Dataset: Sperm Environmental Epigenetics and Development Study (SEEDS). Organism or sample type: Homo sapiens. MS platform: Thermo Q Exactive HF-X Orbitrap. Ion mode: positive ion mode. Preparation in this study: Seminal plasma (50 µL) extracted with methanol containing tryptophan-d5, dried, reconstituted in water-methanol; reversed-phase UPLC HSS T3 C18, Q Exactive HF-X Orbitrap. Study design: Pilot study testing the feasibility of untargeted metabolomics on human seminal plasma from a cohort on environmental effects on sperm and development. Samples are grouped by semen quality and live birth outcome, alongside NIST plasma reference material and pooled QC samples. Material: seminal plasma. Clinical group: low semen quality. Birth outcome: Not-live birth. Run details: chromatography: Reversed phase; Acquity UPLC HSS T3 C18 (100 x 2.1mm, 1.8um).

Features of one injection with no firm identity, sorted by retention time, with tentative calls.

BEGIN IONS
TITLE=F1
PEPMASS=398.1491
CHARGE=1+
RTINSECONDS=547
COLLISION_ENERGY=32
84.0809 4 C5H10N+
182.0496 58 C6H8N5S+
231.0712 4
248.0961 11
266.1070 100 C11H16N5OS+
398.1487 43 precursor
END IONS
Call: [M+H]+ of C16H23N5O5S, probably 2-Methylthioribosyl-trans-zeatin, CSc1nc(NCC=C(C)CO)c2ncn(C3OC(CO)C(O)C3O)c2n1.
Ranked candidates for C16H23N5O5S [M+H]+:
- 0.71 2-Methylthioribosyl-trans-zeatin, CSc1nc(NCC=C(C)CO)c2ncn(C3OC(CO)C(O)C3O)c2n1
- 0.29 other

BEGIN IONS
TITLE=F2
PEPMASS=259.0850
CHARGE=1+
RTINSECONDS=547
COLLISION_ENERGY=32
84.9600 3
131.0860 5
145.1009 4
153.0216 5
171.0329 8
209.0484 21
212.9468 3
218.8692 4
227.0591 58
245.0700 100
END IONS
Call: Likely metal adduct ion.

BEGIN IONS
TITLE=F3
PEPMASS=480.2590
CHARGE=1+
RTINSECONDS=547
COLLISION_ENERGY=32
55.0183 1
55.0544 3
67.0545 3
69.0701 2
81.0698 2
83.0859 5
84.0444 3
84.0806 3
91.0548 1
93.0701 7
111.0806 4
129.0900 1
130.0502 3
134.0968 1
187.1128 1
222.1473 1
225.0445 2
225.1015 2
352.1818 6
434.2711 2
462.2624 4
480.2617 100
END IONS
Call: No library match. Formula: undetermined. Small ions: 134.0968 C9H12N+, 130.0502 C5H8NO3+, 111.0806 C7H11O+, 93.0701 C7H9+, 91.0548 C7H7+, 84.0806 C5H10N+, 84.0444 C4H6NO+, 83.0859 C6H11+, 81.0698 C6H9+, 69.0701 C5H9+, 67.0545 C5H7+, 55.0544 C4H7+, 55.0183 C3H3O+. Possible markers: 91.0548 (benzyl or tropylium), 84.0806 (lysine or pipecolate immonium), 84.0444 (glutamate or glutamine fragment).

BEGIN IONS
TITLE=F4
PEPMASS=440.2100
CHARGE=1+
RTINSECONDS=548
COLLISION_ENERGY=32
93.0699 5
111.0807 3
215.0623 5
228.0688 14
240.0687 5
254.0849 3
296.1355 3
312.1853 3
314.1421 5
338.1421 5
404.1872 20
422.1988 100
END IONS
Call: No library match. Formula: undetermined. Losses from the precursor: H2O to 422.1988. Small ions: 93.0699 C7H9+.

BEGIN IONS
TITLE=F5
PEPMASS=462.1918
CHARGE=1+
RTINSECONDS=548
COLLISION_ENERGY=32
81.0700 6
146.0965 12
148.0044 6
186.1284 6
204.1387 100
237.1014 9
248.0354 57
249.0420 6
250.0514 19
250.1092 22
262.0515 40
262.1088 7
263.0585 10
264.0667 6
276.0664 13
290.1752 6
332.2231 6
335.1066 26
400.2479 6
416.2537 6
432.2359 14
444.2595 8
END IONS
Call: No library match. Formula: undetermined. Small ions: 146.0965 C10H12N+, 81.0700 C6H9+.

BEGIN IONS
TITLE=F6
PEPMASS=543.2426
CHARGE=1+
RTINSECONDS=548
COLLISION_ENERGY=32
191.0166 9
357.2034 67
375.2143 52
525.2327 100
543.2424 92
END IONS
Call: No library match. Tentative formulas, best first: C25H36N4NaO8+ (90% of fragment height). The first would be C25H36N4O8 as [M+Na]+. Under C25H36N4NaO8+: assigned ions: 525.2327 C25H34N4NaO7+, 191.0166 C4H8NaO7+. Losses from the precursor: H2O to 525.2327.

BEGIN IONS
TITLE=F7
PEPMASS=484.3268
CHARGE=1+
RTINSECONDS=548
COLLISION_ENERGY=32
55.0546 15 C4H7+
61.0111 11
69.0701 12 C5H9+
83.0855 21 C6H11+
93.0701 33 C7H9+
109.0884 10
111.0805 17 C7H11O+
125.0959 10 C8H13O+
133.0318 25
236.1630 14
260.1608 9
278.2117 38 C17H28NO2+
308.1678 11
324.2170 45 C18H30NO4+
352.2486 15 C20H34NO4+
372.2568 10
390.2642 10 C23H36NO4+ loss of C3H10O3
406.2960 18 C24H40NO4+ loss of C2H6O3
434.2903 10 C25H40NO5+ loss of CH6O2
438.2664 32
452.3015 100 C25H42NO6+ loss of CH4O
466.2585 22
END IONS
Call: Tentative composition C26H46NO7+.

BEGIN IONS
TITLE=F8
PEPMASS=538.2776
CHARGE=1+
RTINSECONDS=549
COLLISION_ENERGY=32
84.0441 2 C4H6NO+
84.0809 3 C5H10N+
86.0967 2 C5H12N+
110.0715 4
113.9599 1
119.0607 1
129.1029 1
165.0873 2
303.0469 1 C13H12NaO7+
341.2035 1
352.1847 2
357.2031 1 C20H30NaO4+
359.2194 13 C20H32NaO4+
364.1893 3 C21H27NNaO3+
374.2238 2
375.2147 5 C20H32NaO5+
418.2325 1
458.2793 1
476.2774 18 C28H39NNaO4+ loss of CH2O3
494.2859 29
520.3010 2
538.2787 100 precursor
END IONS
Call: Composition C29H41NNaO7+; not identified further. Another ion of the same compound would help confirm this.

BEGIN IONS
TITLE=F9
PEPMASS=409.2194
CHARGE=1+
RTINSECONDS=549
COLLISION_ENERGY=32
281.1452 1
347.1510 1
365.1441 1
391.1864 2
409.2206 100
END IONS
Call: Tentative composition C20H34NaO7+. Another ion of the same compound would help confirm this.

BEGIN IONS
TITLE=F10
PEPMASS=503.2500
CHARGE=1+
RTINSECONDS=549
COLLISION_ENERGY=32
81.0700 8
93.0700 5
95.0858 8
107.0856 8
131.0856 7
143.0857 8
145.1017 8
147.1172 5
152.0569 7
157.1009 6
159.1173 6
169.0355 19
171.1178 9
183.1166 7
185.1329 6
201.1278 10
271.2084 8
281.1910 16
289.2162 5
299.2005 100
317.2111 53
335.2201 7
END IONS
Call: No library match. Tentative formulas, best first: C25H35N4O7+ (88% of fragment height). Small ions: 159.1173 C12H15+, 157.1009 C12H13+, 147.1172 C11H15+, 145.1017 C11H13+, 143.0857 C11H11+, 131.0856 C10H11+, 107.0856 C8H11+, 95.0858 C7H11+, 93.0700 C7H9+, 81.0700 C6H9+.

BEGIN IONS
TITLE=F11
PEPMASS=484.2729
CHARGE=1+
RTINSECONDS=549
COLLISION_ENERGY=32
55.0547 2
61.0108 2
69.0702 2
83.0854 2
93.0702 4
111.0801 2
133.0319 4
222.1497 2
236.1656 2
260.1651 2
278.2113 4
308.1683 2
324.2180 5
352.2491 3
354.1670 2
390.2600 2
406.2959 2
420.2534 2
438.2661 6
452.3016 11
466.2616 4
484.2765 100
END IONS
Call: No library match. Tentative formulas, best first: C25H42NO6S+ (96% of fragment height). Under C25H42NO6S+: peaks explained: 466.2616 C25H40NO5S+, 452.3016 C25H42NO6+, 438.2661 C24H40NO4S+, 406.2959 C24H40NO4+, 352.2491 C20H34NO4+, 324.2180 C18H30NO4+, 308.1683 C17H26NO2S+, 278.2113 C17H28NO2+, 260.1651 C16H22NO2+, 236.1656 C14H22NO2+, 222.1497 C13H20NO2+, 133.0319 C5H9O2S+, 111.0801 C7H11O+, 93.0702 C7H9+, 83.0854 C6H11+, 69.0702 C5H9+, 61.0108 C2H5S+, 55.0547 C4H7+. Losses from the precursor: H2O to 466.2616. The spectrum may be mixed.

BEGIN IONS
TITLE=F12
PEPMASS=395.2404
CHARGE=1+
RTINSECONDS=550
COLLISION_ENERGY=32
377.2302 19 C20H34NaO5+ loss of H2O
395.2409 100 precursor
END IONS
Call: Ion C20H36NaO6+, likely [M+Na]+ of C20H36O6; structure open.

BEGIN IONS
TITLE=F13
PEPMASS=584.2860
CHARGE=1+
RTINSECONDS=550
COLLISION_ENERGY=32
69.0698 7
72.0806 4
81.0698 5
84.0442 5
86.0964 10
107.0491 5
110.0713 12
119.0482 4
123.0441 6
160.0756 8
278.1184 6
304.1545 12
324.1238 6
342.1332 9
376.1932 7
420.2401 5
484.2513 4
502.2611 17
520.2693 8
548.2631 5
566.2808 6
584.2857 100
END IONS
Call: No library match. Formula: undetermined. Losses from the precursor: CH2O2 + H2O to 520.2693. Small ions: 123.0441 C7H7O2+, 110.0713 C5H8N3+, 107.0491 C7H7O+, 86.0964 C5H12N+, 84.0442 C4H6NO+, 81.0698 C6H9+, 72.0806 C4H10N+, 69.0698 C5H9+. Possible markers: 110.0713 (histidine immonium), 86.0964 (leucine or isoleucine immonium), 84.0442 (glutamate or glutamine fragment).

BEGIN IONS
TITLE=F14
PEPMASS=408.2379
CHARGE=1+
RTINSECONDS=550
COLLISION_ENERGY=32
55.0182 1 C3H3O+
55.0546 2 C4H7+
67.0546 3 C5H7+
69.0705 2 C5H9+
81.0703 1 C6H9+
83.0857 5 C6H11+
84.0812 2 C5H10N+
91.0545 1 C7H7+
93.0700 6 C7H9+
99.0811 1 C6H11O+
111.0810 4 C7H11O+
129.0919 2 C7H13O2+
153.0790 1 C8H11NO2+•
234.1487 1 C14H20NO2+
262.1470 1
266.1424 1
280.1531 8
336.1380 1
346.1417 1
376.2286 1
390.1673 3
408.2376 100 precursor
END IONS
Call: Tentative composition C22H34NO6+.

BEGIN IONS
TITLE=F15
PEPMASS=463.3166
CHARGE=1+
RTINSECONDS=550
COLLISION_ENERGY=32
84.0808 4 C5H10N+
86.0963 2 C5H12N+
108.0809 2 C7H10N+
130.0866 1
176.1430 1
178.1225 2 C11H16NO+
192.1384 6 C12H18NO+
193.1720 1
220.1319 1
223.1441 3 C12H19N2O2+
237.1598 8 C13H21N2O2+
334.2374 7 C20H32NO3+
400.2874 1
418.2950 32 C25H40NO4+ loss of CH3NO
419.3211 1
463.3171 100 precursor
END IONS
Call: Tentative composition C26H43N2O5+. The spectrum may be mixed.
